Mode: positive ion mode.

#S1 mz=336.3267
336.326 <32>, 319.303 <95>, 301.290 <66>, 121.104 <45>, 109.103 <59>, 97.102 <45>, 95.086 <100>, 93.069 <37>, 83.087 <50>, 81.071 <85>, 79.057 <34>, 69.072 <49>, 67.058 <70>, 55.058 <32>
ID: Ion formula C22H42NO+; adduct and structure open. This scan alone may not settle the call. Observed at 9.4 min.

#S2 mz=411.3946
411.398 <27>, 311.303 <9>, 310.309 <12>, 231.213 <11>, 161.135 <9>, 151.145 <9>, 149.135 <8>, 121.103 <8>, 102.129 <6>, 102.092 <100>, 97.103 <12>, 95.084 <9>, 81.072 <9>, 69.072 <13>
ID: Ion formula C25H51N2O2+; adduct and structure open. This scan alone may not settle the call. Observed at 9.4 min.
Peak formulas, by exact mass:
  102.092 C5H12NO+
  102.129 C6H16N+
  310.309 C20H40NO+
  411.398 C25H51N2O2+ (precursor)

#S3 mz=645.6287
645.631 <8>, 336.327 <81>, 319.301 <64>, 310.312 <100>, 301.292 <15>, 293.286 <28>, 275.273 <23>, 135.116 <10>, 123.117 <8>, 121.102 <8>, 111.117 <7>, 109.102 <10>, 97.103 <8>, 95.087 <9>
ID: [M+H]+ of C42H80N2O2; a weak lead is N-[6-[[(Z)-octadec-9-enoyl]amino]hexyl]octadec-9-enamide, CCCCCCCCC=CCCCCCCCC(=O)NCCCCCCNC(=O)CCCCCCCC=CCCCCCCCC or something close to it. This scan alone may not settle the call. Observed at 9.4 min.
Chance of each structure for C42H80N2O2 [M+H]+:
  N-[6-[[(Z)-octadec-9-enoyl]amino]hexyl]octadec-9-enamide, CCCCCCCCC=CCCCCCCCC(=O)NCCCCCCNC(=O)CCCCCCCC=CCCCCCCCC (0.55)
  something else (0.45)
Peak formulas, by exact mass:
  109.102 C8H13+
  111.117 C8H15+
  121.102 C9H13+
  123.117 C9H15+
  135.116 C10H15+
  275.273 C20H35+
  310.312 C20H40NO+
  319.301 C22H39O+
  336.327 C22H42NO+
  645.631 C42H81N2O2+ (precursor)

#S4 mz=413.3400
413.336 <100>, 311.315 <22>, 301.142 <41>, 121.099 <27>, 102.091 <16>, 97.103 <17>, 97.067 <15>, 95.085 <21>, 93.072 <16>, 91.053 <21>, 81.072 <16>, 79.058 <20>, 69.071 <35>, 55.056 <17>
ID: Ion formula C28H45O2+; adduct and structure open. This scan alone may not settle the call. Observed at 9.4 min.

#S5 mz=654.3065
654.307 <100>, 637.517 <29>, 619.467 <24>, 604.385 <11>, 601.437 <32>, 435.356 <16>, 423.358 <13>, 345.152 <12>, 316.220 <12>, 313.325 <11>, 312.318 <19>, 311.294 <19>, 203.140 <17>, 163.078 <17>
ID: No confident match or formula. Observed at 9.4 min.

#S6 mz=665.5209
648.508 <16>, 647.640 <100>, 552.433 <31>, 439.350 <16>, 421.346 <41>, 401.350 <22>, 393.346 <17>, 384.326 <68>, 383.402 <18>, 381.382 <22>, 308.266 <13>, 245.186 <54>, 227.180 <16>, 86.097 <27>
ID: Likely formula C37H68N4O6 ([M+H]+, ion C37H69N4O6+). Observed at 9.4 min.
Peak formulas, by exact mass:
  86.097 C5H12N+
  227.180 C17H23+
  245.186 C12H25N2O3+
  381.382 C24H49N2O+
  383.402 C24H51N2O+
  384.326 C26H42NO+
  401.350 C21H45N4O3+
  439.350 C20H47N4O6+
  552.433 C35H56N2O3+•

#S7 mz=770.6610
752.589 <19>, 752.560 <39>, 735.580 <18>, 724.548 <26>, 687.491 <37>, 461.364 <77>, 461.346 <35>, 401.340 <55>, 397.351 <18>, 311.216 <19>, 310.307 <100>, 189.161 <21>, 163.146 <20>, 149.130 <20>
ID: Unknown. Observed at 9.4 min.

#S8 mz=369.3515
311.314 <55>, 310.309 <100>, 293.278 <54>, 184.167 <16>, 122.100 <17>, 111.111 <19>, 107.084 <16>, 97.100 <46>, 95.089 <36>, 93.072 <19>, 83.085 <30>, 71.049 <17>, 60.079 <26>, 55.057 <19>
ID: Fragments with one fitting formula: 83.085 C6H11+. Observed at 9.4 min.

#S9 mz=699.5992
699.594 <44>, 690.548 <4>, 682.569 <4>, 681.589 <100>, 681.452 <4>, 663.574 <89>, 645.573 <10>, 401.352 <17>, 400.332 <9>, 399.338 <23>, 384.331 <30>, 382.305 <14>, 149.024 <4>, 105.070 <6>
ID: Losses from the precursor: H2O to 681.589. Fragments with one fitting formula: 105.070 C8H9+. Observed at 9.5 min.

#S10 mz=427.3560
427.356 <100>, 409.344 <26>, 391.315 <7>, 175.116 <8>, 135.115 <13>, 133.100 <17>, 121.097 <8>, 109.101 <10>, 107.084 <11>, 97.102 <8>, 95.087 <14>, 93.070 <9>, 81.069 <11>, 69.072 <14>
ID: Ion formula probably C29H47O2+. This scan alone may not settle the call. Observed at 9.5 min.

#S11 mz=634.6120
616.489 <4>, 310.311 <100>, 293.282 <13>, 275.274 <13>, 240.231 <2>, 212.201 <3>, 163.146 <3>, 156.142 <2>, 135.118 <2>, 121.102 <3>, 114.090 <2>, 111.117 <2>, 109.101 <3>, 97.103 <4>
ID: Tentative formulas, best first: C41H80NO3+ (score 0.77, explains 56%). If right, neutral C41H79NO3, [M+H]+. Assuming C41H80NO3+: assigned ions: 310.311 C20H40NO+, 275.274 C20H35+. Observed at 9.5 min.

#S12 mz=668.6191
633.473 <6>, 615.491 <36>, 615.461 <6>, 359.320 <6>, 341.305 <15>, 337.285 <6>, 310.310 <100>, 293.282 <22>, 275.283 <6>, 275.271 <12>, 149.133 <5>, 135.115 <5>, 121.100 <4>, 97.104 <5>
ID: Ion formula probably C41H82NO5+. This scan alone may not settle the call. Observed at 9.5 min.
Peak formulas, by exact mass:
  149.133 C11H17+
  310.310 C20H40NO+
  341.305 C21H41O3+

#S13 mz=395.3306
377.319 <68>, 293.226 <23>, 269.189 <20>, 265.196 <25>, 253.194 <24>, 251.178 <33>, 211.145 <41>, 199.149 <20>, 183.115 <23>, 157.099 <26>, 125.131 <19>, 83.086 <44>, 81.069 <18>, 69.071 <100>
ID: Likely formula C28H42O ([M+H]+, ion C28H43O+). Likely class: Steroids and steroid derivatives. Observed at 9.5 min.
Chance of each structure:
  CC(C)C(C)C=CC(C)C1CC=C2C3=C(CCC21C)C1(C)CCC(O)CC1=CC3 as [M+H]+ (0.34)
  Cerevisterol, CC(C)C(C)C=CC(C)C1CCC2C3=CC(O)C4(O)CC(O)CCC4(C)C3CCC21C as [M+H-2H2O]+ (0.14)
  something else (0.52)
Peak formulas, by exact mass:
  69.071 C5H9+
  81.069 C6H9+
  83.086 C6H11+
  199.149 C15H19+
  265.196 C20H25+
  269.189 C19H25O+
  293.226 C22H29+
  377.319 C28H41+

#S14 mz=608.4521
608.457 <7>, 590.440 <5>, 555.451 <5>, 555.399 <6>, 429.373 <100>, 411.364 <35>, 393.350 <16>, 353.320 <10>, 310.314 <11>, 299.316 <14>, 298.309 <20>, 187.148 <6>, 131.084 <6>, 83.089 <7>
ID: Ion formula probably C35H62NO7+. Observed at 9.5 min.
Peak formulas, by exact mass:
  187.148 C14H19+
  298.309 C19H40NO+
  353.320 C26H41+
  411.364 C29H47O+
  429.373 C29H49O2+
  590.440 C35H60NO6+
  608.457 C35H62NO7+ (precursor)

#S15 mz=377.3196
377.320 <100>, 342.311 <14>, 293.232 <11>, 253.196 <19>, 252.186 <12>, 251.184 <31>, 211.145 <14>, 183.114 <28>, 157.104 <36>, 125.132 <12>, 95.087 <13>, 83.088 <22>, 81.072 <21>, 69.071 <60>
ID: Ion formula C28H41+; adduct and structure open. This scan alone may not settle the call. Observed at 9.5 min.

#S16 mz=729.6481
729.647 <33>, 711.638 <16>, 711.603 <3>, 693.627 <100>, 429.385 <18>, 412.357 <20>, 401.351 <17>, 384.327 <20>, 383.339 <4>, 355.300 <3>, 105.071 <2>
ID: Likely formula C46H84N2O4 ([M+H]+, ion C46H85N2O4+). Observed at 9.5 min.
Peak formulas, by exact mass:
  384.327 C26H42NO+
  412.357 C28H46NO+
  429.385 C28H49N2O+
  693.627 C46H81N2O2+
  711.638 C46H83N2O3+
  729.647 C46H85N2O4+ (precursor)

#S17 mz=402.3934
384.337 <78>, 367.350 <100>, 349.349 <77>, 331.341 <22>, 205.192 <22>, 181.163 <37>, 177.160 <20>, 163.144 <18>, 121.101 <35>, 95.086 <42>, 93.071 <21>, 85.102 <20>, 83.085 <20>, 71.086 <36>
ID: Ion formula probably C24H52NO3+. This ion alone may not settle the call. Observed at 9.5 min.

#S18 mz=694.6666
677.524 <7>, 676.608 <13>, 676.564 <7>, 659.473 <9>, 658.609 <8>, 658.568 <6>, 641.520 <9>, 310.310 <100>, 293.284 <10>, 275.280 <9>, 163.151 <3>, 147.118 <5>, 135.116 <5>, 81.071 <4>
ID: A weak lead: Cer 44:1;O3, C44H87NO4, [M+H]+. This scan alone may not settle the call. Observed at 9.5 min.
Peak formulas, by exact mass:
  147.118 C11H15+
  293.284 C20H37O+
  310.310 C20H40NO+

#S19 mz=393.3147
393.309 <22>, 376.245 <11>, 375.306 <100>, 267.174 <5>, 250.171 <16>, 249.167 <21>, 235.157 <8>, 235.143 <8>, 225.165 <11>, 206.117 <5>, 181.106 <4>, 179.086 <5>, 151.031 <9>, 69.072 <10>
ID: Likely formula C28H40O ([M+H]+, ion C28H41O+). Observed at 9.5 min.
Peak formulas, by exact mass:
  179.086 C14H11+
  225.165 C17H21+
  250.171 C19H22+•
  267.174 C19H23O+
  375.306 C28H39+

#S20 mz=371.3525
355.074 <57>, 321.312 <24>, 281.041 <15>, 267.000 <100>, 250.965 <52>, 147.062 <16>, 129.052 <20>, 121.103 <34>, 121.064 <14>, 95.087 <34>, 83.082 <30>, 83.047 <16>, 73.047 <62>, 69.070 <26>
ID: Fragments with one fitting formula: 69.070 C5H9+. Observed at 9.5 min.

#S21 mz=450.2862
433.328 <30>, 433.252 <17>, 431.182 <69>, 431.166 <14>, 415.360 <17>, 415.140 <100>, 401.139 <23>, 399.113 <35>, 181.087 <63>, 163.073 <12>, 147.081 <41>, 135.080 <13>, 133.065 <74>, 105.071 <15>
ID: Ion formula C25H40NO6+; adduct and structure open. This scan alone may not settle the call. Some main peaks are unassigned, so the spectrum may be mixed. Observed at 9.5 min.

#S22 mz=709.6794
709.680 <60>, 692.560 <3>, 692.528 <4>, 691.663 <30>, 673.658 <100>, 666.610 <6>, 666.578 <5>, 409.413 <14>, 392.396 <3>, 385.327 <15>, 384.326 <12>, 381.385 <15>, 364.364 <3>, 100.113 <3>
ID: Likely formula C44H88N2O4 ([M+H]+, ion C44H89N2O4+). Likely class: Fatty Acyls. Observed at 9.5 min.
Chance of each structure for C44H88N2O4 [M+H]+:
  CCCCCCC(O)CCCCCCCCCCC(=O)NCCCCCCCCNC(=O)CCCCCCCCCCC(O)CCCCCC (in silico) (0.13)
  2-hydroxy-N-[4-(2-hydroxyicosanoylamino)butyl]icosanamide, CCCCCCCCCCCCCCCCCCC(O)C(=O)NCCCCNC(=O)C(O)CCCCCCCCCCCCCCCCCC (0.04)
  CCCCCCCCC(O)CCCCCCCCCCC(=O)NCCCCCCNC(=O)CCCCCCCCCCC(O)CCCCCC (in silico) (0.03)
  something else (0.80)
Peak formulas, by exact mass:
  381.385 C24H49N2O+
  384.326 C26H42NO+
  409.413 C26H53N2O+
  673.658 C44H85N2O2+
  709.680 C44H89N2O4+ (precursor)

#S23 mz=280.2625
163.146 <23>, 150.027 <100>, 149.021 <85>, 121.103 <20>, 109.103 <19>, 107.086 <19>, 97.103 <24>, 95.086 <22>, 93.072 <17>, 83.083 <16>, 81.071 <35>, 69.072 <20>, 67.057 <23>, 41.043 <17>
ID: Ion formula C18H34NO+; adduct and structure open. This scan alone may not settle the call. Some main peaks are unassigned, so the spectrum may be mixed. Observed at 9.5 min.

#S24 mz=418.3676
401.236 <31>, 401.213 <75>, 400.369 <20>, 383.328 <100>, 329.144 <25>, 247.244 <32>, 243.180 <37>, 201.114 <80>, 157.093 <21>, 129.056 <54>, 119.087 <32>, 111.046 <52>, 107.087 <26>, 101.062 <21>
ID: Fragments with one fitting formula: 129.056 C6H9O3+. Observed at 9.5 min.

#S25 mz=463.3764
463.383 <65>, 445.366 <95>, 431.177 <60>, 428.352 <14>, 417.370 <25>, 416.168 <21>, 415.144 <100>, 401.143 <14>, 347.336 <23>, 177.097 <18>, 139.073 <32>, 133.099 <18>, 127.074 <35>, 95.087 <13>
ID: Losses from the precursor: H2O to 445.366, CH2O2 to 417.370. Observed at 9.5 min.

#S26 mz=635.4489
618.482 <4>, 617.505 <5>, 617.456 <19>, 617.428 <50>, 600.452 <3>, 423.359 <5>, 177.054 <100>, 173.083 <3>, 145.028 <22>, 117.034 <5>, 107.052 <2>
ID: Likely formula C37H62O8 ([M+H]+, ion C37H63O8+). This scan alone may not settle the call. Observed at 9.6 min.
Chance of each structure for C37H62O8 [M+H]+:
  COc1cc(C=CC(=O)OCCCCCCCCCCCCCCCCCCCCCCCC(=O)OCC(O)CO)ccc1O (0.32)
  COc1cc(C=CC(=O)OCC(O)COC(=O)CCCCCCCCCCCCCCCCCCCCCCCO)ccc1O (in silico) (0.04)
  something else (0.64)
Peak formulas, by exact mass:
  117.034 C8H5O+
  145.028 C9H5O2+
  177.054 C10H9O3+

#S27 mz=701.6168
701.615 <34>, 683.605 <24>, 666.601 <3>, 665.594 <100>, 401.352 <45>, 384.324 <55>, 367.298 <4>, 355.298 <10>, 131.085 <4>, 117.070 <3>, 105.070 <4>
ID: Ion formula probably C44H81N2O4+. Likely class: Fatty Acyls. Observed at 9.6 min.
Peak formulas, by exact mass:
  401.352 C26H45N2O+
  683.605 C44H79N2O3+
  701.615 C44H81N2O4+ (precursor)

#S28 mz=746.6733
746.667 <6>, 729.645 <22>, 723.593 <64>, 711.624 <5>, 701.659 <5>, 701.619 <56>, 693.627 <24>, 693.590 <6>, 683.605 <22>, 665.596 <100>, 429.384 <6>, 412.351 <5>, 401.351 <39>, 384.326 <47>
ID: Losses from the precursor: NH3 to 729.645, C2H7N to 701.619. Observed at 9.6 min.

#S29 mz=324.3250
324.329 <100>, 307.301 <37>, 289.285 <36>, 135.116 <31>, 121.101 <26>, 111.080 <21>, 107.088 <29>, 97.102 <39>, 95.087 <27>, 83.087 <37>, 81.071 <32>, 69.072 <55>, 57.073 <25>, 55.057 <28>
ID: Ion formula C21H42NO+; adduct and structure open. Observed at 9.6 min.

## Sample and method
Source given for the study: unidentified soil organisms
Instrument: TripleTOF 5600
Method: positive mode, TripleTOF 5600
Material: soil
Data set: Nitrogen deposition soil samples
Keywords: untargeted soil metabolomics
